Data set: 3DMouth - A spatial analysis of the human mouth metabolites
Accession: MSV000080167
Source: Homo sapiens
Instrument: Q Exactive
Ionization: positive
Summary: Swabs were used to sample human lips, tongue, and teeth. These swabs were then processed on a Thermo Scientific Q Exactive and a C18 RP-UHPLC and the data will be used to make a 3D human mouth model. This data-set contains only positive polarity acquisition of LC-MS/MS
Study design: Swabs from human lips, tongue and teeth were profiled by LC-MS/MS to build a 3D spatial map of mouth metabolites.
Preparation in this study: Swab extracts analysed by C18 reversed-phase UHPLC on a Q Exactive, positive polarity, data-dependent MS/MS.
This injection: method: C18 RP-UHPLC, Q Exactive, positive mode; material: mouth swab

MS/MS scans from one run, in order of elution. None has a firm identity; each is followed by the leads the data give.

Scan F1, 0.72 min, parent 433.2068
83.0496 7 C5H7O+
83.0860 2
89.0237 1
101.0600 2
111.0443 15 C6H7O2+
112.0476 1
113.0599 2
127.0754 4 C7H11O2+
129.0546 5 C6H9O3+
137.0596 1
155.0701 100
156.0735 10
173.0807 21
174.0839 2
199.0963 2
217.1068 16 C10H17O5+
218.1102 2
261.1329 2
345.1541 2
389.1801 8 C18H29O9+ (C2H4O lost)
390.1836 2
433.2064 33 C20H33O10+ (precursor)
Result: Tentatively 1,4,7,14,17,20-hexaoxacyclohexacosane-8,13,21,26-tetrone, O=C1CCCCC(=O)OCCOCCOC(=O)CCCCC(=O)OCCOCCO1 (C20H32O10, [M+H]+).
Chance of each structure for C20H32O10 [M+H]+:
- 1,4,7,14,17,20-hexaoxacyclohexacosane-8,13,21,26-tetrone, O=C1CCCCC(=O)OCCOCCOC(=O)CCCCC(=O)OCCOCCO1 67%
- other 33%

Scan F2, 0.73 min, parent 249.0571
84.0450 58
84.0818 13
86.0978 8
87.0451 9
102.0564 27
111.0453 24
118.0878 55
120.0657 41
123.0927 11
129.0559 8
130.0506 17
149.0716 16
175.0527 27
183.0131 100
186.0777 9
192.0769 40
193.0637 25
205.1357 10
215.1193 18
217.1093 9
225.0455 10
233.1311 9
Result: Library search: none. Formula: undetermined. Low-mass fragments fit 129.0559 C6H9O3+.

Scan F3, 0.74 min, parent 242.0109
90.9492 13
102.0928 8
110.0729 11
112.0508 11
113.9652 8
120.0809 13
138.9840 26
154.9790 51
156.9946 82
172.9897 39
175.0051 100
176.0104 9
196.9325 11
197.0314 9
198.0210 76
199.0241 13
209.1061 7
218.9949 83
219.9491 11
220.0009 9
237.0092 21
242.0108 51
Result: Probably not a sample metabolite as such: iron adduct ion, FeC8H12NO4+.
